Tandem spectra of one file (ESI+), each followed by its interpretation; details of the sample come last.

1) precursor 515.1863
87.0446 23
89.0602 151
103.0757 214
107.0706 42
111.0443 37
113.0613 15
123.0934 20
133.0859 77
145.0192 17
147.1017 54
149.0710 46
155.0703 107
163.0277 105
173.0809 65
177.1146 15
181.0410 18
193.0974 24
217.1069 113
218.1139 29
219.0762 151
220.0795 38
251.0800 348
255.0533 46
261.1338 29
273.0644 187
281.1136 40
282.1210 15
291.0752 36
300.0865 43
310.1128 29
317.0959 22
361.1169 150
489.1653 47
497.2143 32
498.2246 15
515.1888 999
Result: Ion formula probably C22H36KO11+. Another ion of the same compound would help confirm this. Retention time: 4.2 min.
Peak formulas, by exact mass: 515.1888 precursor; 361.1169 C15H21O10+; 261.1338 C12H21O6+; 217.1069 C10H17O5+; 181.0410 C11H10K+; 173.0809 C8H13O4+; 147.1017 C7H15O3+; 133.0859 C6H13O3+; 113.0613 C6H9O2+; 111.0443 C6H7O2+; 107.0706 C4H11O3+; 103.0757 C5H11O2+; 89.0602 C4H9O2+; 87.0446 C4H7O2+

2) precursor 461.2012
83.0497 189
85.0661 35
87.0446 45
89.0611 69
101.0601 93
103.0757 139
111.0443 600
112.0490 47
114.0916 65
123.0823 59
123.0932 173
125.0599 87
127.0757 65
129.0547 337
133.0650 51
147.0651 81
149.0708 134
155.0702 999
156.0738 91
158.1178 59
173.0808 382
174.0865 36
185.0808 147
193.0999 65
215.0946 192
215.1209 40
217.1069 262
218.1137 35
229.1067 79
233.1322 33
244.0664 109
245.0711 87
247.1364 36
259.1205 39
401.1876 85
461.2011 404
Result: Fragments with one fitting formula: 123.0932 C7H11N2+, 89.0611 C4H9O2+. Candidate ion formulas, none certain: C16H33N2O13+, score 0.08. Retention time: 4.2 min.

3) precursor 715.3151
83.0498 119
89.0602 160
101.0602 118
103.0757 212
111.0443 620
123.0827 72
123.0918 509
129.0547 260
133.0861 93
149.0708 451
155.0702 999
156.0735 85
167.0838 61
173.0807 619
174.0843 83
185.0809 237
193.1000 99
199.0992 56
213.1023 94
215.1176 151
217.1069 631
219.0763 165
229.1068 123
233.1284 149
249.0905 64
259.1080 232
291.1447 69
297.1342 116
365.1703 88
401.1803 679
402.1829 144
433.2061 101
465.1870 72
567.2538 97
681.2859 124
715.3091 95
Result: Fragments with one fitting formula: 123.0918 C7H11N2+, 89.0602 C4H9O2+. Retention time: 4.4 min.

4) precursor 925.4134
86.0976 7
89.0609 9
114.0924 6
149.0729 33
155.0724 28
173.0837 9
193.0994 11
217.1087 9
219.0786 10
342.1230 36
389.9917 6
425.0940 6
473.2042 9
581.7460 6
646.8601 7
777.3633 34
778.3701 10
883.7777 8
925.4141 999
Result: Fragments with one fitting formula: 114.0924 C6H12NO+, 89.0609 C4H9O2+, 86.0976 C5H12N+. Retention time: 4.5 min.

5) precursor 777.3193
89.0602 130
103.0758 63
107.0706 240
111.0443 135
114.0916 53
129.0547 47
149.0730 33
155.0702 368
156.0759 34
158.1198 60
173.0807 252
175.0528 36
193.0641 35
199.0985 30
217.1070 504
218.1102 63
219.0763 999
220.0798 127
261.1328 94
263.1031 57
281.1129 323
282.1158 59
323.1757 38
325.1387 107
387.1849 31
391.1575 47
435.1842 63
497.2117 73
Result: Fragments with one fitting formula: 107.0706 C4H11O3+, 89.0602 C4H9O2+. Retention time: 4.8 min.

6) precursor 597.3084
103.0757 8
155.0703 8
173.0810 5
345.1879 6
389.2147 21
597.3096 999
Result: Candidate ion formulas, none certain: C34H45O9+, score 0.18. Retention time: 5.0 min.

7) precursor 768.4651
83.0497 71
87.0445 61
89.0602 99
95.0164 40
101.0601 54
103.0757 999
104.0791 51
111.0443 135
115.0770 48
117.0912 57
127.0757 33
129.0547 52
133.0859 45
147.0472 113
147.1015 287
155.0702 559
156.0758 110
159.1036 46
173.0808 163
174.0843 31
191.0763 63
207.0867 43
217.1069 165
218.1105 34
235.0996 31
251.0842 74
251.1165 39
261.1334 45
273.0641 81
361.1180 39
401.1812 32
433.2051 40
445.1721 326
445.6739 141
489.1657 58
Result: Fragments with one fitting formula: 89.0602 C4H9O2+, 87.0445 C4H7O2+. Retention time: 5.0 min.

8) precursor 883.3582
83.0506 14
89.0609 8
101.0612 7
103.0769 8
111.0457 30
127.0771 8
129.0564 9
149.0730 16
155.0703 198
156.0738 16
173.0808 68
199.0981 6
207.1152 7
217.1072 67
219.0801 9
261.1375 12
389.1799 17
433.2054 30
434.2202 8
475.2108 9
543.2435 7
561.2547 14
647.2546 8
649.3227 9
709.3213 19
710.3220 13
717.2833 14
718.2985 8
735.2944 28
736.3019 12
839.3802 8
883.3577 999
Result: Fragments with one fitting formula: 111.0457 C6H7O2+, 83.0506 C5H7O+. Retention time: 5.1 min.

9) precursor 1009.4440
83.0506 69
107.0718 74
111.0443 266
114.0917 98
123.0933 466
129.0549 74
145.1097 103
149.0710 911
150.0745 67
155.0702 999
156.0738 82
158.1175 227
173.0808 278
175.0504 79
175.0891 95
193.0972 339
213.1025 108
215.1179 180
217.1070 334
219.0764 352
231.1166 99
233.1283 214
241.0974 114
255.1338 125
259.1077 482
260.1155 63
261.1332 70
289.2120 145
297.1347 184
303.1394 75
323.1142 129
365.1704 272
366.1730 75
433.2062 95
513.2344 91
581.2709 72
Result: Fragments with one fitting formula: 123.0933 C7H11N2+, 83.0506 C5H7O+. Retention time: 5.4 min.

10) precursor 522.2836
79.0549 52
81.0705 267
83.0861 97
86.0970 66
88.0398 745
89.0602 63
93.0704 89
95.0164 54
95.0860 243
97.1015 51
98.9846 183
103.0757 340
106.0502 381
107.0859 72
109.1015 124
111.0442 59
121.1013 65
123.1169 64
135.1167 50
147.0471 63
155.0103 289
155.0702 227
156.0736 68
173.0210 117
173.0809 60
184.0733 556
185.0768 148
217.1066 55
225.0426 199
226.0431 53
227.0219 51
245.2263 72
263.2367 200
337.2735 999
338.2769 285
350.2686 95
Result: A weak lead: LPS 18:2, C24H44NO9P, [M+H]+. A better scan would help confirm this. Retention time: 5.7 min.
Peak formulas, by exact mass: 350.2686 C21H36NO3+; 337.2735 C21H37O3+; 263.2367 C18H31O+; 245.2263 C18H29+; 217.1066 C10H17O5+; 184.0733 C5H15NO4P+; 173.0809 C8H13O4+; 173.0210 C3H10O6P+; 155.0103 C3H8O5P+; 135.1167 C10H15+; 123.1169 C9H15+; 121.1013 C9H13+; 111.0442 C6H7O2+; 109.1015 C8H13+; 107.0859 C8H11+; 106.0502 C3H8NO3+; 103.0757 C5H11O2+; 98.9846 H4O4P+; 97.1015 C7H13+; 95.0860 C7H11+; 93.0704 C7H9+; 89.0602 C4H9O2+; 88.0398 C3H6NO2+; 86.0970 C5H12N+; 83.0861 C6H11+; 81.0705 C6H9+; 79.0549 C6H7+

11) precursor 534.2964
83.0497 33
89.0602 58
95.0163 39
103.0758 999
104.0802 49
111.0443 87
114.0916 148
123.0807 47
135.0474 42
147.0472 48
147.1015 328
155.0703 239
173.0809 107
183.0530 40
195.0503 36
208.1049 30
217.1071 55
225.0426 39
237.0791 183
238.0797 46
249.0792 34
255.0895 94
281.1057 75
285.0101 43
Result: Ion formula probably C22H48NO11S+. Retention time: 6.2 min.
Peak formulas, by exact mass: 281.1057 C11H21O6S+; 255.0895 C9H19O6S+; 237.0791 C9H17O5S+; 173.0809 C8H13O4+; 147.1015 C7H15O3+; 147.0472 C6H11O2S+; 135.0474 C5H11O2S+; 123.0807 C8H11O+; 111.0443 C6H7O2+; 103.0758 C5H11O2+; 89.0602 C4H9O2+

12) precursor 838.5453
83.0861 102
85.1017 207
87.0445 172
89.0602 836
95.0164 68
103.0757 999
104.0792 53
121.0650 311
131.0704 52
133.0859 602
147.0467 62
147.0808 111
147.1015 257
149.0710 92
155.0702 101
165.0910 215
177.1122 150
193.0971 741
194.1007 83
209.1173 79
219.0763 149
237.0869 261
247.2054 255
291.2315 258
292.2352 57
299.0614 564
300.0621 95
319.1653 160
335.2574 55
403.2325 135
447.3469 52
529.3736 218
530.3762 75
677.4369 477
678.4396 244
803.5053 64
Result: Ion formula probably C42H80NO15+. Retention time: 7.6 min.
Peak formulas, by exact mass: 678.4396 C34H64NO12+; 677.4369 C31H65O15+; 529.3736 C29H53O8+; 447.3469 C28H47O4+; 403.2325 C20H35O8+; 335.2574 C21H35O3+; 299.0614 C9H15O11+; 291.2315 C19H31O2+; 247.2054 C17H27O+; 209.1173 C12H17O3+; 177.1122 C8H17O4+; 165.0910 C10H13O2+; 147.1015 C7H15O3+; 147.0808 C10H11O+; 133.0859 C6H13O3+; 131.0704 C6H11O3+; 121.0650 C8H9O+; 103.0757 C5H11O2+; 89.0602 C4H9O2+; 87.0445 C4H7O2+; 85.1017 C6H13+; 83.0861 C6H11+

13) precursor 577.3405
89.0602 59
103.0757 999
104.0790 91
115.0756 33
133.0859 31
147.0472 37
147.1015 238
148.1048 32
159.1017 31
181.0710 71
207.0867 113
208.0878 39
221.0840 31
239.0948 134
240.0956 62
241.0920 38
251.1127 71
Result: Fragments with one fitting formula: 89.0602 C4H9O2+. Candidate ion formulas, none certain: C29H53O9S+, score 0.19. Retention time: 7.8 min.

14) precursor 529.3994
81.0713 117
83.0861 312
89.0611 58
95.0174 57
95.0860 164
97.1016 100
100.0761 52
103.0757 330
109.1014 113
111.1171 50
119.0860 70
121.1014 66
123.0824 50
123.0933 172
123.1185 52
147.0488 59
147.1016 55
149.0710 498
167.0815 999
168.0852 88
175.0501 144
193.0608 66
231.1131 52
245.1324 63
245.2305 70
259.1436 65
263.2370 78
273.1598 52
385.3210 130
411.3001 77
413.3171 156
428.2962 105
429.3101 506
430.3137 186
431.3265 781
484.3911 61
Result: Ion formula probably C32H53N2O4+. A better scan would help confirm this. Retention time: 8.3 min.
Peak formulas, by exact mass: 431.3265 C26H43N2O3+; 429.3101 C26H41N2O3+; 413.3171 C26H41N2O2+; 411.3001 C26H39N2O2+; 385.3210 C25H41N2O+; 273.1598 C16H21N2O2+; 263.2370 C18H31O+; 259.1436 C15H19N2O2+; 245.1324 C19H17+; 231.1131 C13H15N2O2+; 193.0608 C9H9N2O3+; 175.0501 C9H7N2O2+; 167.0815 C8H11N2O2+; 149.0710 C8H9N2O+; 147.1016 C7H15O3+; 123.1185 C9H15+; 123.0933 C7H11N2+; 121.1014 C9H13+; 119.0860 C9H11+; 111.1171 C8H15+; 109.1014 C8H13+; 103.0757 C5H11O2+; 100.0761 C5H10NO+; 97.1016 C7H13+; 95.0860 C7H11+; 83.0861 C6H11+; 81.0713 C6H9+

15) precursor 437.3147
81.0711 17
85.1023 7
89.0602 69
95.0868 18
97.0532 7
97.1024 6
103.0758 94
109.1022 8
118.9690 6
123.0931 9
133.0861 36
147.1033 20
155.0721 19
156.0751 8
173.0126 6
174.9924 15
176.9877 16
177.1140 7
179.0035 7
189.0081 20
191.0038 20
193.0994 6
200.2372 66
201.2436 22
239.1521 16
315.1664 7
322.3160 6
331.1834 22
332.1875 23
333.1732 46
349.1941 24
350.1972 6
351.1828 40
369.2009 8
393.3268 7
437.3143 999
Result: Ion C26H42N2NaO2+, likely [M+Na]+ of C26H42N2O2; structure open. Another ion of the same compound would help confirm this. Retention time: 8.3 min.
Peak formulas, by exact mass: 437.3143 precursor; 393.3268 C25H42N2Na+; 239.1521 C14H20N2Na+; 200.2372 C13H30N+; 123.0931 C7H11N2+; 109.1022 C8H13+; 103.0758 C5H11O2+; 97.1024 C7H13+; 95.0868 C7H11+; 85.1023 C6H13+; 81.0711 C6H9+

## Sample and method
Sample origin: Homo sapiens
MS platform: Q Exactive
Preparation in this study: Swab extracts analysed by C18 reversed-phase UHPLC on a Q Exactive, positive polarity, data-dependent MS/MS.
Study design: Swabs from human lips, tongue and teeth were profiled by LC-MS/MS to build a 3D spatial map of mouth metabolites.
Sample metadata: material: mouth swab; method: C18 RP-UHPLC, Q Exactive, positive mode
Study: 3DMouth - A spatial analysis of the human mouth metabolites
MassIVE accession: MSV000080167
